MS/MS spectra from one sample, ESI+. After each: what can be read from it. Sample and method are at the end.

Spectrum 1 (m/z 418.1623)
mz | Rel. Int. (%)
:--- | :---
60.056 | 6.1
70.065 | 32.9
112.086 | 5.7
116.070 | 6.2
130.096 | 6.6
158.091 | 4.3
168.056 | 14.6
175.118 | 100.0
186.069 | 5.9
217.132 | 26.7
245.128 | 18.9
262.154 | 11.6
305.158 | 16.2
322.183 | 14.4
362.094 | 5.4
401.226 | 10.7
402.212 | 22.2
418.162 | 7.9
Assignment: Fragments with one fitting formula: 116.070 C5H10NO2+, 70.065 C4H8N+. Often a marker: 70.065 (proline immonium); isomers are possible.

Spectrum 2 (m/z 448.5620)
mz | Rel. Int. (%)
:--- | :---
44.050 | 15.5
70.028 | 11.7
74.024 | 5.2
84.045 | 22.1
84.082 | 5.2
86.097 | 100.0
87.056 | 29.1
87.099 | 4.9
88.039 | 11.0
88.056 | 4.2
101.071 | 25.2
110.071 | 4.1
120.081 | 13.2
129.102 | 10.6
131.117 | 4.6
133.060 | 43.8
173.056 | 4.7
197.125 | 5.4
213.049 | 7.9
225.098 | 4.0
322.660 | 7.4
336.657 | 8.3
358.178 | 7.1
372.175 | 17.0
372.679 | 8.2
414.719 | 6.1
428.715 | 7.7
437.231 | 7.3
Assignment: Fragments with one fitting formula: 120.081 C8H10N+, 101.071 C4H9N2O+, 88.039 C3H6NO2+, 86.097 C5H12N+, 74.024 C2H4NO2+, 70.028 C3H4NO+. Often a marker: 86.097 (leucine or isoleucine immonium); isomers are possible.

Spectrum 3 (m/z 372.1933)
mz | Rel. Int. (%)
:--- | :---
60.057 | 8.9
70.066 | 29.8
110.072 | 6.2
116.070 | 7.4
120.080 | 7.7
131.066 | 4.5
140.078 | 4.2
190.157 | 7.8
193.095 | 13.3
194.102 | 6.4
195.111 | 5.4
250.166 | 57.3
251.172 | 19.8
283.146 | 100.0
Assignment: Fragments with one fitting formula: 120.080 C8H10N+, 116.070 C5H10NO2+.

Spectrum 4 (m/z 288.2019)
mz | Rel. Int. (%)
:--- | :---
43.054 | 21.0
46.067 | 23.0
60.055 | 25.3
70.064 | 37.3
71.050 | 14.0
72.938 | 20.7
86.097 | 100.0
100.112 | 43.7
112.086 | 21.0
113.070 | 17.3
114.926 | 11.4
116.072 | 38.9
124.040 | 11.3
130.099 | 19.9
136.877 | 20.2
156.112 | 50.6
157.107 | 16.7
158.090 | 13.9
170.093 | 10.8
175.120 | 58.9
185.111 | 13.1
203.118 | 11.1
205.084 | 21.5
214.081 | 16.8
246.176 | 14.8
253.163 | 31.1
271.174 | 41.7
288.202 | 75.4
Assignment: Fragments with one fitting formula: 112.086 C5H10N3+, 43.054 C3H7+.

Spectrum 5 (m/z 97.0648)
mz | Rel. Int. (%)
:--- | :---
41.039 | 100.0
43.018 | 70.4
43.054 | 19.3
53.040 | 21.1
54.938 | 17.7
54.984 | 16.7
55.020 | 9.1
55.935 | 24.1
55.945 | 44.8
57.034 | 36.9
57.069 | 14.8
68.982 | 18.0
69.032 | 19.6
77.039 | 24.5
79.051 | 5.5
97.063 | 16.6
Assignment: Ion formula probably C6H9O+. The call may need more than this one scan.
Peaks:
57.034 C3H5O+ (C3H4 lost)
43.054 C3H7+ (C3H2O lost)
43.018 C2H3O+ (C4H6 lost)
41.039 C3H5+ (C3H4O lost)

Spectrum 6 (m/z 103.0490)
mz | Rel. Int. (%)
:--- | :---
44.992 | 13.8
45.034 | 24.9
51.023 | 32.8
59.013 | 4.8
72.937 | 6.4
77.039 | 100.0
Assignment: Unknown.

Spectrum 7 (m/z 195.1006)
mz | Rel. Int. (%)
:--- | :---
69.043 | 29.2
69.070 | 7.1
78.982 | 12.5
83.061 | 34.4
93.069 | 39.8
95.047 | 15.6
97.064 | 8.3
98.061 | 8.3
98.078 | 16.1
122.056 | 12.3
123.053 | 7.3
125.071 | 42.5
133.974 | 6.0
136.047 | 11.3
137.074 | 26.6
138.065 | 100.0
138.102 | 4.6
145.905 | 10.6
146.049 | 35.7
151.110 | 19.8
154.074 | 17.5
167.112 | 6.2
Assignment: Precursor loses CO2 to 151.110. Fragments with one fitting formula: 125.071 C6H9N2O+, 97.064 C6H9O+, 93.069 C7H9+, 69.070 C5H9+.

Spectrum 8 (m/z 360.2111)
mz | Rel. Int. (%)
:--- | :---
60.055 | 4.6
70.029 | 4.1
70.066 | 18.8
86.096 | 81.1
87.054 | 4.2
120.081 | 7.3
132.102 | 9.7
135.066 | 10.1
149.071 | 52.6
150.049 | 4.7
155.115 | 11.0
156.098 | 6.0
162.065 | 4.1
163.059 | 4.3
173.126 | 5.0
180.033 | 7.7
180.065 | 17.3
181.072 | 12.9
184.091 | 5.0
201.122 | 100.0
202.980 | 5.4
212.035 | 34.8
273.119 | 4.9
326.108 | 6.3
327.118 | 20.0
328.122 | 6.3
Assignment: Fragments with one fitting formula: 135.066 C6H7N4+, 132.102 C6H14NO2+, 86.096 C5H12N+. Often a marker: 86.096 (leucine or isoleucine immonium); isomers are possible.

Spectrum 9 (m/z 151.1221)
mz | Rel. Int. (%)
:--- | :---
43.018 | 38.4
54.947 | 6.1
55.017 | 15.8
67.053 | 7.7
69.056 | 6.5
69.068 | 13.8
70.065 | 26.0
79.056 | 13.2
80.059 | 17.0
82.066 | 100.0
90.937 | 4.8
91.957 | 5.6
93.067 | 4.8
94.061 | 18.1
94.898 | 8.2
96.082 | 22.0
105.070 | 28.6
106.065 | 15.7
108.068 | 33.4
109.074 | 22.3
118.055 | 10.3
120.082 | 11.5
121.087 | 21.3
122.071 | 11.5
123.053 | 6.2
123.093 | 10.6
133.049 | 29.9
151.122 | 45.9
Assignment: Precursor loses C2H7N to 106.065. Fragments with one fitting formula: 106.065 C7H8N+, 105.070 C8H9+, 70.065 C4H8N+. Often a marker: 70.065 (proline immonium); isomers are possible.

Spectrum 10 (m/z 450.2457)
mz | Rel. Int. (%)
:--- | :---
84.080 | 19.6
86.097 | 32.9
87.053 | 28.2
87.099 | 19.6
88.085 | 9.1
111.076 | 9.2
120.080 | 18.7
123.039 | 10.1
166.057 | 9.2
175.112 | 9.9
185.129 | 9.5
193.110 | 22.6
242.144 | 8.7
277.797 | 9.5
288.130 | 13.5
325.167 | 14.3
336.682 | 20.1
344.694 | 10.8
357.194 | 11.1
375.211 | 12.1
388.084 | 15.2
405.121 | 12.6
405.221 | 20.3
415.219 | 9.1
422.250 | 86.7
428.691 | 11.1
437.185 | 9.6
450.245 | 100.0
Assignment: Precursor loses CO to 422.250. Fragments with one fitting formula: 84.080 C5H10N+. Often a marker: 84.080 (lysine or pipecolate immonium); isomers are possible.

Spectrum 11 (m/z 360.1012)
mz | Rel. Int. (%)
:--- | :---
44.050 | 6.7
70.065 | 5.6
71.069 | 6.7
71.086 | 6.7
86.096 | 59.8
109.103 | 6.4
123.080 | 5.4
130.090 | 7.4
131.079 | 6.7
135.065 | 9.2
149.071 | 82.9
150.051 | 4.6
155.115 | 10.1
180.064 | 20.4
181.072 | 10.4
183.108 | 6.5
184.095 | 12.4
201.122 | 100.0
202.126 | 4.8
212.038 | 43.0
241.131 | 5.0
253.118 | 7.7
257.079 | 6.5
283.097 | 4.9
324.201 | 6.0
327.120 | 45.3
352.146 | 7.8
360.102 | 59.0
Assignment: Ion C17H18N3O4S+, likely [M+H]+ of C17H17N3O4S; structure open. This scan alone may not settle the call.
Peaks:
360.102 C17H18N3O4S+ precursor
327.120 C17H17N3O4+•
212.038 C9H10NO3S+
150.051 C3H8N3O4+
149.071 C8H9N2O+
135.065 C5H11O4+
123.080 C8H11O+
86.096 C5H12N+
70.065 C4H8N+
44.050 C2H6N+
Possible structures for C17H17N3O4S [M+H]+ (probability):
Omeprazole sulfide 5-carboxylic acid, COc1ccc2nc(SCc3ncc(C(=O)O)c(OC)c3C)[nH]c2c1 (0.14)
other (0.86)

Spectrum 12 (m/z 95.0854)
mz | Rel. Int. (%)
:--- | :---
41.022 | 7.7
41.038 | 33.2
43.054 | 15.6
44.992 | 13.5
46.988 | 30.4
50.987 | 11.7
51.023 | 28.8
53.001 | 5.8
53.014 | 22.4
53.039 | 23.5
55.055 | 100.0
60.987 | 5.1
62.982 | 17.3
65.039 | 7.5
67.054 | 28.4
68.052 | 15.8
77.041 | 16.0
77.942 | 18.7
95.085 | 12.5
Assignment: Ion formula probably C7H11+. The call may need more than this one scan.

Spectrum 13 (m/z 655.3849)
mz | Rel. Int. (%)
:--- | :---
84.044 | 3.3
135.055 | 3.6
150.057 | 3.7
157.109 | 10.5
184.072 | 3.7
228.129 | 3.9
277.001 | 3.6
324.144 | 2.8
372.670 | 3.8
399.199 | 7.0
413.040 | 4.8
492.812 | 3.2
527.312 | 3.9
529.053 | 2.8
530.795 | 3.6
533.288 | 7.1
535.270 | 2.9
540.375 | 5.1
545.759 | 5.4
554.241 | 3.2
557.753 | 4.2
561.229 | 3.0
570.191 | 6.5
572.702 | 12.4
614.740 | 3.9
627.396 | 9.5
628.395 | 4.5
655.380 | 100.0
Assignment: Fragments with one fitting formula: 157.109 C6H13N4O+, 84.044 C4H6NO+. Often a marker: 84.044 (glutamate or glutamine fragment); isomers are possible.

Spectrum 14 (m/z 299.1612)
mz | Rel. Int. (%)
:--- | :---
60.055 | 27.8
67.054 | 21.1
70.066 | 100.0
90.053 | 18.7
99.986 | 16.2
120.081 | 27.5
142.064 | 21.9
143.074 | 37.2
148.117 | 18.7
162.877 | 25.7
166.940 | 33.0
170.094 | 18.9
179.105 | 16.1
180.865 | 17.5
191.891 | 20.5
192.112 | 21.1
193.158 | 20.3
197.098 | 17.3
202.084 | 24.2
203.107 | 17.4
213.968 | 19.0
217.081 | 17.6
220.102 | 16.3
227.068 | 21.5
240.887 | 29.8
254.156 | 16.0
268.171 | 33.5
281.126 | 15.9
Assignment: Fragments with one fitting formula: 120.081 C8H10N+. Often a marker: 120.081 (phenylalanine immonium); isomers are possible.

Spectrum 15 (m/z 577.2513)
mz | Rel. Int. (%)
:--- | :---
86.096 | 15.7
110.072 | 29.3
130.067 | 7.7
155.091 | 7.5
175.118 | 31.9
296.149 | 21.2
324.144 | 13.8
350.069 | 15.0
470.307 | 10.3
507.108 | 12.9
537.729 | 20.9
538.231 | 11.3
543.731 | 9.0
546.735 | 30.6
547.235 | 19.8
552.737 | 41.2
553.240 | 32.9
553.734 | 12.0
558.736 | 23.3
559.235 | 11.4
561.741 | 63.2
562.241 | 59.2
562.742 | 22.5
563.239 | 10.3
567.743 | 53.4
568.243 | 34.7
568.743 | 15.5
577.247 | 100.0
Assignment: Fragments with one fitting formula: 86.096 C5H12N+. Often a marker: 86.096 (leucine or isoleucine immonium); isomers are possible.

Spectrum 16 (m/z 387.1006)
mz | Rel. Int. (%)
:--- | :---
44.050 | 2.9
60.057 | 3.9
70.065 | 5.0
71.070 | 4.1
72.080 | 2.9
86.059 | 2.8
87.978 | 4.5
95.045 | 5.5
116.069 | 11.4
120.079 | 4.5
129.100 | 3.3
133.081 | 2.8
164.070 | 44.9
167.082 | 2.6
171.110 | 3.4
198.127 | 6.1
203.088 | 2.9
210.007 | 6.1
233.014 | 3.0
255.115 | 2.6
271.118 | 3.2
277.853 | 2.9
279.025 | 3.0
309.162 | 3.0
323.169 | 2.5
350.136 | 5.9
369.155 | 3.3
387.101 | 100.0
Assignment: Ion formula probably C19H19N2O5S+. Class: Phenol ethers.
Peaks:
387.101 C19H19N2O5S+ precursor
203.088 C13H15S+
198.127 C14H16N+
167.082 C8H11N2O2+
164.070 C9H10NO2+
72.080 C4H10N+
70.065 C4H8N+
44.050 C2H6N+
Possible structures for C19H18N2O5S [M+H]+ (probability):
O=C(O)Cc1ccc(CCOc2ccc(CC3SC(=O)NC3=O)cc2)nc1 (0.18)
O=C1NC(=O)C(Cc2ccc(OCCCc3ccc(C(=O)O)cn3)cc2)S1 (in silico) (0.03)
other (0.79)

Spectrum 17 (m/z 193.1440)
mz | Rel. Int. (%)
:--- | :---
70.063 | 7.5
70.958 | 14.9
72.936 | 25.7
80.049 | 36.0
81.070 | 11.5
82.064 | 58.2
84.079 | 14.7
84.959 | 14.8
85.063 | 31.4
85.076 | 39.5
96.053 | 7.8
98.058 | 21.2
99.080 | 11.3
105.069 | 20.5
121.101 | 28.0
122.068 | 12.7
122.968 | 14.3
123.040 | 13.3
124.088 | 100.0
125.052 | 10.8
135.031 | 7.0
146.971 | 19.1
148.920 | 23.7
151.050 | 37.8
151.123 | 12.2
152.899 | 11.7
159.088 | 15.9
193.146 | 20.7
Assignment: Fragments with one fitting formula: 151.123 C9H15N2+, 85.076 C4H9N2+.

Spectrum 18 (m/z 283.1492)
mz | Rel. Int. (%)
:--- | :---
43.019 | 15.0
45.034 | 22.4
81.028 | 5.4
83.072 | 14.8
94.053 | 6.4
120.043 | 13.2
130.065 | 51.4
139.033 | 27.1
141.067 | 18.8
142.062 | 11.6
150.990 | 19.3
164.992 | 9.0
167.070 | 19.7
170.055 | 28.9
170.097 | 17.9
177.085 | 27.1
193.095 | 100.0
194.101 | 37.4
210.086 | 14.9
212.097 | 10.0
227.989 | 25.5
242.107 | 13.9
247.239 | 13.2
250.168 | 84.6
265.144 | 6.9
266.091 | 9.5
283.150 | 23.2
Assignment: Fragments with one fitting formula: 170.055 C6H8N3O3+, 45.034 C2H5O+.

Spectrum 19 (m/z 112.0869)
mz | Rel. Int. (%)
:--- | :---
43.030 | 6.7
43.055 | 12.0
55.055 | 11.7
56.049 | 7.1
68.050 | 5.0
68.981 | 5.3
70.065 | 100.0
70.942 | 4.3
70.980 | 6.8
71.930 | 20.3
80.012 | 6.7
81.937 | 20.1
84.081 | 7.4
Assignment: Ion C5H10N3+, likely [M+H]+ of C5H9N3; structure open.
Peaks:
70.065 C4H8N+ (CH2N2 lost)
68.050 C4H6N+ (CH4N2 lost)
56.049 C3H6N+ (C2H4N2 lost)
55.055 C4H7+ (CH3N3 lost)
43.055 C3H7+ (C2H3N3 lost)

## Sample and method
Species: Homo sapiens
Mass spectrometer: 6545 Q-TOF LC/MS
Data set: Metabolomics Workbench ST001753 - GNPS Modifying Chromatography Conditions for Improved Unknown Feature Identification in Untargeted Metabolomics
